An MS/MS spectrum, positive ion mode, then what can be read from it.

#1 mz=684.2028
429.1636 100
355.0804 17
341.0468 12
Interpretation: Likely siloxane background ion. A better scan would help confirm this. RT 79.0 min.

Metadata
Organism or sample type: Homo sapiens
Mass spectrometer: LTQ Orbitrap Velos
Preparation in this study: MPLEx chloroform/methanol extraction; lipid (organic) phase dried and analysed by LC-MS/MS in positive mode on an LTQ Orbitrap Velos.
Time: 0 hours
Material: Calu-3 2B4 cells
Treatment: MERS-CoV delta16 mutant infection
Method: lipidomics, positive mode
Study: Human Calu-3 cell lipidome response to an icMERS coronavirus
